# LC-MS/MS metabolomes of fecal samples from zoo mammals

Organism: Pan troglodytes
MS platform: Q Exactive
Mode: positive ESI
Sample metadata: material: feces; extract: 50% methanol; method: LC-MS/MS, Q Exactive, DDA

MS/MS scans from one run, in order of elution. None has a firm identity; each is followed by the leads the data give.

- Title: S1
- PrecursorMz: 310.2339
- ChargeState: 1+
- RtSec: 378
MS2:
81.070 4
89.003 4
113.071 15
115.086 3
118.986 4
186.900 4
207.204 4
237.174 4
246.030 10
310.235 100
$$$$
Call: Ion formula C16H33NNaO3+; adduct and structure open. This ion alone may not settle the call.

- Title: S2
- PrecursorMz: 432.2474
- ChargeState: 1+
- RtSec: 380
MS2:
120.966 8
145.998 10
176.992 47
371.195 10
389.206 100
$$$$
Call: Probably LPE O-14:1, C19H40NO6P, as [M+Na]+. Confidence 0.86.
Peak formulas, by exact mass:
- m/z 389.206 C17H35NaO6P+ loss of C2H5N
- m/z 371.195 C17H33NaO5P+ loss of C2H7NO
- m/z 176.992 C3H7NaO5P+
- m/z 145.998 C2H6NNaO3P+

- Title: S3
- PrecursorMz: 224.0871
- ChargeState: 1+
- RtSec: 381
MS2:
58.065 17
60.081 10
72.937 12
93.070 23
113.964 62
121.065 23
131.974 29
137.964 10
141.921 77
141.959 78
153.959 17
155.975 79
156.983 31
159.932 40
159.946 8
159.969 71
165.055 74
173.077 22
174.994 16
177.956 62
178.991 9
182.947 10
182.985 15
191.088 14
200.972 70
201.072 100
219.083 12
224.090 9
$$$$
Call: Low-mass fragments fit 121.065 C8H9O+, 93.070 C7H9+, 58.065 C3H8N+.

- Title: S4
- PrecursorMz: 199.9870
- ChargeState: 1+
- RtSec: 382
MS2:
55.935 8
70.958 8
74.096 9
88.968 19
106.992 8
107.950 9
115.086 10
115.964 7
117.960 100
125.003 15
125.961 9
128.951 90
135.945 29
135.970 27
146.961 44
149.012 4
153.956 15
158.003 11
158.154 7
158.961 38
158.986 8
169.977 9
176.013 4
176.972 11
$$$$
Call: Reads as inorganic or metal-containing ion. Confidence 0.80.

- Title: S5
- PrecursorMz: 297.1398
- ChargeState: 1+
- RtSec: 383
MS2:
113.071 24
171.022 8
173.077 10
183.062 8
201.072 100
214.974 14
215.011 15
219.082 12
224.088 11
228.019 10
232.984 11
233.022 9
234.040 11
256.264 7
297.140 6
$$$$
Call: Reads as metal adduct ion. Confidence 0.58.

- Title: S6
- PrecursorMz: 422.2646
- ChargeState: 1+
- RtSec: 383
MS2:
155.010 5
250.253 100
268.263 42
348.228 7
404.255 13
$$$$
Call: Tentatively the lipid LPE O-15:2 (C20H40NO6P, [M+H]+). Confidence 0.58.
Peak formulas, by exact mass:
- m/z 404.255 C20H39NO5P+ loss of H2O
- m/z 268.263 C17H34NO+ loss of C3H7O5P
- m/z 250.253 C17H32N+ loss of C3H9O6P
- m/z 155.010 C3H8O5P+

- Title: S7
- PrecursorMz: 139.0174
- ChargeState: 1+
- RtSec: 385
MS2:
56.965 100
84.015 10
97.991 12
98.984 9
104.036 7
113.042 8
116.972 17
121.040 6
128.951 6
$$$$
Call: Reads as calcium adduct ion (CaC4H7N2O+). Confidence 0.92.

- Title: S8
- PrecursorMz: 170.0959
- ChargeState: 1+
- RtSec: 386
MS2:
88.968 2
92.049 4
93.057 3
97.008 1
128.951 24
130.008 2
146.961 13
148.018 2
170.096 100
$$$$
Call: Tentative composition C12H12N+.

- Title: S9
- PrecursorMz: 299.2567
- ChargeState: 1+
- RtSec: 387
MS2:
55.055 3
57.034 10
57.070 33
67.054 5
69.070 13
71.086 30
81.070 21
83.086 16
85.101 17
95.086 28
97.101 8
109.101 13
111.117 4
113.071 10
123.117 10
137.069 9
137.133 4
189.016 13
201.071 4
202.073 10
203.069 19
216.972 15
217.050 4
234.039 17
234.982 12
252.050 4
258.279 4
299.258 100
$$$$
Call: Probably MG 15:0, C18H36O4, as [M+H-H2O]+. Confidence 0.77.
Peak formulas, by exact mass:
- m/z 299.258 C18H35O3+ (precursor)
- m/z 137.133 C10H17+ loss of C8H18O3
- m/z 123.117 C9H15+ loss of C9H20O3
- m/z 111.117 C8H15+ loss of C10H20O3
- m/z 109.101 C8H13+ loss of C10H22O3
- m/z 97.101 C7H13+
- m/z 95.086 C7H11+
- m/z 85.101 C6H13+
- m/z 83.086 C6H11+
- m/z 81.070 C6H9+
- m/z 71.086 C5H11+
- m/z 69.070 C5H9+
- m/z 67.054 C5H7+
- m/z 57.070 C4H9+
- m/z 57.034 C3H5O+
- m/z 55.055 C4H7+

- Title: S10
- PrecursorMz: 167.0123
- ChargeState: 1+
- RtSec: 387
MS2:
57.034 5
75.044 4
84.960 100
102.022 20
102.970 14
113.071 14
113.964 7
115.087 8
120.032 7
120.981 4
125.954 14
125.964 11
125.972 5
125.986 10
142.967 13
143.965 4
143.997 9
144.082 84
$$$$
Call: Reads as calcium adduct ion (CaC5H7N2O2+). Confidence 0.60.

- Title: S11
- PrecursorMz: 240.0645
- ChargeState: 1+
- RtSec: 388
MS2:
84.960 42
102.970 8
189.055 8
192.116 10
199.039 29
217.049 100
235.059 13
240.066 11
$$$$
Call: Reads as calcium adduct ion (CaC8H14N3O3+). Confidence 0.84.

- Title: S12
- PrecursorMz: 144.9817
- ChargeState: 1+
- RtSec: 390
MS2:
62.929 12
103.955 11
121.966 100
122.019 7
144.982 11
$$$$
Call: Reads as inorganic or metal-containing ion. Confidence 0.80.

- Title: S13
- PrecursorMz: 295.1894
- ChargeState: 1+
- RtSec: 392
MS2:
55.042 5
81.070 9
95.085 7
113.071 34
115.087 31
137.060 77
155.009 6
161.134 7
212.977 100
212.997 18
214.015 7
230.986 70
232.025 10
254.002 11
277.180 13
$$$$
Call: C17H27O4+; most likely C17H26O4 as [M+H]+. No structure assigned. Some main peaks are unassigned, so the spectrum may be mixed.

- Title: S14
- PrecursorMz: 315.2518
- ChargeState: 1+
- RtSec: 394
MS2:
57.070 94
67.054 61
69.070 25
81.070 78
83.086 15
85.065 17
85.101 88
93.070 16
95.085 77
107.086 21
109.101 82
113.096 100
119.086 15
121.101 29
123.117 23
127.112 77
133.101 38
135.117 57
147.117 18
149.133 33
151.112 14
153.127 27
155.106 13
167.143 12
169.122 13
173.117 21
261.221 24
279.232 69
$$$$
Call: Tentatively the lipid FA 18:1;O2 (C18H34O4, [M+H]+). Confidence 0.67.
Peak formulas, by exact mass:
- m/z 279.232 C18H31O2+ loss of 2 H2O
- m/z 261.221 C18H29O+ loss of 3 H2O
- m/z 173.117 C9H17O3+ loss of C9H18O
- m/z 169.122 C10H17O2+ loss of C8H18O2
- m/z 167.143 C11H19O+ loss of C7H16O3
- m/z 155.106 C9H15O2+ loss of C9H20O2
- m/z 153.127 C10H17O+ loss of C8H18O3
- m/z 151.112 C10H15O+ loss of C8H20O3
- m/z 149.133 C11H17+ loss of C7H18O4
- m/z 147.117 C11H15+ loss of C7H20O4
- m/z 135.117 C10H15+ loss of C8H20O4
- m/z 133.101 C10H13+ loss of C8H22O4
- m/z 127.112 C8H15O+ loss of C10H20O3
- m/z 123.117 C9H15+ loss of C9H20O4
- m/z 121.101 C9H13+ loss of C9H22O4
- m/z 119.086 C9H11+ loss of C9H24O4
- m/z 113.096 C7H13O+
- m/z 109.101 C8H13+
- m/z 107.086 C8H11+
- m/z 95.085 C7H11+
- m/z 93.070 C7H9+
- m/z 85.101 C6H13+
- m/z 85.065 C5H9O+
- m/z 83.086 C6H11+
- m/z 81.070 C6H9+
- m/z 69.070 C5H9+
- m/z 67.054 C5H7+
- m/z 57.070 C4H9+

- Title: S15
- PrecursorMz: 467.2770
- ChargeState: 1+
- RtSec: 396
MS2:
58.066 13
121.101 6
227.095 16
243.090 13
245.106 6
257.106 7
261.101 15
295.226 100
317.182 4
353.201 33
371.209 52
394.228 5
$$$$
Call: Low-mass fragments fit 121.101 C9H13+, 58.066 C3H8N+.

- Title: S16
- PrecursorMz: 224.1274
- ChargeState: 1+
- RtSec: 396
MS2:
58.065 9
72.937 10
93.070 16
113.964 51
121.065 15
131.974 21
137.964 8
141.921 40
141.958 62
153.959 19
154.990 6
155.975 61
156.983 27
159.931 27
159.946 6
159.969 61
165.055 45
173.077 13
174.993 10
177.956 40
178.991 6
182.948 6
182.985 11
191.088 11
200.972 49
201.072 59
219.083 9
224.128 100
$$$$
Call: Tentative composition C12H18NO3+. The call may need more than this one scan. Some main peaks are unassigned, so the spectrum may be mixed.

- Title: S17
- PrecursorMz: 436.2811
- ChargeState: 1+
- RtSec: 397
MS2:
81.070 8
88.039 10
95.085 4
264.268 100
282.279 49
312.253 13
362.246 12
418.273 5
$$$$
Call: Tentatively the lipid LPE O-16:2 (C21H42NO6P, [M+H]+). Confidence 0.68.
Peak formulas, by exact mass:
- m/z 362.246 C18H37NO4P+ loss of C3H6O2
- m/z 312.253 C18H34NO3+ loss of C3H9O3P
- m/z 282.279 C18H36NO+ loss of C3H7O5P
- m/z 264.268 C18H34N+ loss of C3H9O6P
- m/z 95.085 C7H11+
- m/z 88.039 C3H6NO2+
- m/z 81.070 C6H9+

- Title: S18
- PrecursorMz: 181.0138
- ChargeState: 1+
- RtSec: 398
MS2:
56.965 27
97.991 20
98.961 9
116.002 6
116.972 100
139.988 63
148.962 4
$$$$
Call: Reads as inorganic or metal-containing ion. Confidence 0.80.

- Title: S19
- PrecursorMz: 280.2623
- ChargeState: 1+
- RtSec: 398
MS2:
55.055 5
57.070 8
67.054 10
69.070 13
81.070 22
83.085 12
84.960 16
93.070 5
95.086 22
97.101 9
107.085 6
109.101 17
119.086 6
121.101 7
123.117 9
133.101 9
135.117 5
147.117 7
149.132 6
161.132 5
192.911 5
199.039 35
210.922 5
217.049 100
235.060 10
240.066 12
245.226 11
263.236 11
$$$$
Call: Tentative composition C18H34NO+. This ion alone may not settle the call. Some main peaks are unassigned, so the spectrum may be mixed.
